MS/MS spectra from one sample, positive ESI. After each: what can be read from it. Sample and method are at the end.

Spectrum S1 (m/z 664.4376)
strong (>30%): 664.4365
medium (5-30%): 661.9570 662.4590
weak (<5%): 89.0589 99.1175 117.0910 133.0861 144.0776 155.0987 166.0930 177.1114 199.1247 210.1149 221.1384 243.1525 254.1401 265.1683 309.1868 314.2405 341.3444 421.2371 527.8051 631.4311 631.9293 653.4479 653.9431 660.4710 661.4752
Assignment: Low-mass fragments fit 133.0861 C6H13O3+, 117.0910 C6H13O2+, 89.0589 C4H9O2+. Possible markers: 133.0861 (polyethylene glycol unit), 89.0589 (polyethylene glycol unit). It comes off at 8.0 min.

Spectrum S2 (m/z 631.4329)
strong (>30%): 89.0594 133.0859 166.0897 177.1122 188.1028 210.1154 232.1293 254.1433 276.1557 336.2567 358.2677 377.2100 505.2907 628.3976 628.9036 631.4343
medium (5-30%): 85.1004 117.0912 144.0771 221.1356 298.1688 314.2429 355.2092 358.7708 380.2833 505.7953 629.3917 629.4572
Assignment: Low-mass fragments fit 133.0859 C6H13O3+, 117.0912 C6H13O2+, 89.0594 C4H9O2+, 85.1004 C6H13+. Possible markers: 133.0859 (polyethylene glycol unit), 89.0594 (polyethylene glycol unit). It comes off at 8.0 min.

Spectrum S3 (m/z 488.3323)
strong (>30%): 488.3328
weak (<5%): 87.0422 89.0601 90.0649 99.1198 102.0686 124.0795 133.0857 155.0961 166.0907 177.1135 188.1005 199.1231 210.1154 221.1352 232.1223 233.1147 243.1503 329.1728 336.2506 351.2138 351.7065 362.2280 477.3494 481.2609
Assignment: Low-mass fragments fit 133.0857 C6H13O3+, 89.0601 C4H9O2+. Possible markers: 133.0857 (polyethylene glycol unit), 89.0601 (polyethylene glycol unit). It comes off at 8.1 min.

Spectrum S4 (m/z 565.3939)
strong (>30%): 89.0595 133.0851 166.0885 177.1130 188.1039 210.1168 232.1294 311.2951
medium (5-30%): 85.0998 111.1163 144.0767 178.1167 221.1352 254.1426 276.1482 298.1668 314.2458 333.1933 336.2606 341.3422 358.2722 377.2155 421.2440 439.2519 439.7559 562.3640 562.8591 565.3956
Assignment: Low-mass fragments fit 144.0767 C5H10N3O2+, 111.1163 C8H15+, 89.0595 C4H9O2+. Possible markers: 89.0595 (polyethylene glycol unit). It comes off at 8.0 min.

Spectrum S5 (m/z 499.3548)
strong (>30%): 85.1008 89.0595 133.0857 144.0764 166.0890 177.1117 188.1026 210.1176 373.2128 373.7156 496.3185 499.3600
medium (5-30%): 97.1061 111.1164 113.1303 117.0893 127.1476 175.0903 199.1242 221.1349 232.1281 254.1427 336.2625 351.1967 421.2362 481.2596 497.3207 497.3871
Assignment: Low-mass fragments fit 144.0764 C5H10N3O2+, 133.0857 C6H13O3+, 127.1476 C9H19+, 111.1164 C8H15+, 89.0595 C4H9O2+, 85.1008 C6H13+. Possible markers: 133.0857 (polyethylene glycol unit), 89.0595 (polyethylene glycol unit). It comes off at 8.1 min.

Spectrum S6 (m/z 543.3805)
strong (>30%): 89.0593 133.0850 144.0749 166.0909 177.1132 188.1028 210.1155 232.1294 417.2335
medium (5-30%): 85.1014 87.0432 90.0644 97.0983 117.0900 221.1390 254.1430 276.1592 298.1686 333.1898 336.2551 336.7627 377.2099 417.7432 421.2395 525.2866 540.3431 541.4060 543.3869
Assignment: Low-mass fragments fit 89.0593 C4H9O2+, 85.1014 C6H13+. Possible markers: 89.0593 (polyethylene glycol unit). It comes off at 8.1 min.

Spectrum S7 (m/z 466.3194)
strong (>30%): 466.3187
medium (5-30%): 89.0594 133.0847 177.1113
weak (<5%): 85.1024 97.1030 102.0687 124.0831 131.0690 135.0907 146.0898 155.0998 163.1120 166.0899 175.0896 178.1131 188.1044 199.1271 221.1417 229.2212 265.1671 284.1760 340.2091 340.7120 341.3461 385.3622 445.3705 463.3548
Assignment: Low-mass fragments fit 163.1120 C11H15O+, 89.0594 C4H9O2+. Possible markers: 89.0594 (polyethylene glycol unit). It comes off at 8.1 min.

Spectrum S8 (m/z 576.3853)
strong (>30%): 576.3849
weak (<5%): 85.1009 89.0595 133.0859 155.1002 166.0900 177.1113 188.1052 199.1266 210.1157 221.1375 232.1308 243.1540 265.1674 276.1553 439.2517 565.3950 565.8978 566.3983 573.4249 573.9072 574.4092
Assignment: Low-mass fragments fit 133.0859 C6H13O3+, 89.0595 C4H9O2+, 85.1009 C6H13+. Possible markers: 133.0859 (polyethylene glycol unit), 89.0595 (polyethylene glycol unit). It comes off at 8.0 min.

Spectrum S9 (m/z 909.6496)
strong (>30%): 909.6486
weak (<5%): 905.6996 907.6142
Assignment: Tentative composition C46H94NaO15+. This ion alone may not settle the call. It comes off at 8.1 min.

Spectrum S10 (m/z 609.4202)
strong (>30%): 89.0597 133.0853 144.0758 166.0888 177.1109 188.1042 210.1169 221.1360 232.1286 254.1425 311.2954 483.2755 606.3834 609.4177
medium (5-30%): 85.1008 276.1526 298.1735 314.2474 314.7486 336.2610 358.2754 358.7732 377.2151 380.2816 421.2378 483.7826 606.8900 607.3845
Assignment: Low-mass fragments fit 89.0597 C4H9O2+, 85.1008 C6H13+. Possible markers: 89.0597 (polyethylene glycol unit). It comes off at 8.0 min.

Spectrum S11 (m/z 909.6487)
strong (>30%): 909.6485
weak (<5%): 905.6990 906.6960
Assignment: Tentative composition C46H94NaO15+. This ion alone may not settle the call. It comes off at 8.1 min.

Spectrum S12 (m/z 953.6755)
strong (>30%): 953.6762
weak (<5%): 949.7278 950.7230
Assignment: Tentative composition C48H98NaO16+. This ion alone may not settle the call. It comes off at 8.1 min.

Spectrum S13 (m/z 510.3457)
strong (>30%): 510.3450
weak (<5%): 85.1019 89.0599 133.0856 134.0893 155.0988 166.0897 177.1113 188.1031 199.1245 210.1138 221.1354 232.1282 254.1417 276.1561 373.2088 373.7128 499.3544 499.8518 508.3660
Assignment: Tentative composition C25H54NO5P2+. A better scan would help confirm this. It comes off at 8.1 min.

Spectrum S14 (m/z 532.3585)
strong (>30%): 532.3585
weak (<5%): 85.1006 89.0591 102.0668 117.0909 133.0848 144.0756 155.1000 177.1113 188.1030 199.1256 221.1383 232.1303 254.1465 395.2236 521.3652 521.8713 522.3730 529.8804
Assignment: Low-mass fragments fit 117.0909 C6H13O2+, 89.0591 C4H9O2+, 85.1006 C6H13+. Possible markers: 89.0591 (polyethylene glycol unit). It comes off at 8.1 min.

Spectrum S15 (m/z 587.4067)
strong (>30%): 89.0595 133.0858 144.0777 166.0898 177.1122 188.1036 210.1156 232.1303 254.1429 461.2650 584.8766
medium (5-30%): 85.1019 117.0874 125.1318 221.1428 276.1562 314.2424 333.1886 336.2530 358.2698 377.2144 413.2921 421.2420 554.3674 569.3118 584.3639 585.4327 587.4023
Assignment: Low-mass fragments fit 133.0858 C6H13O3+, 125.1318 C9H17+, 89.0595 C4H9O2+. Possible markers: 133.0858 (polyethylene glycol unit), 89.0595 (polyethylene glycol unit). It comes off at 8.0 min.
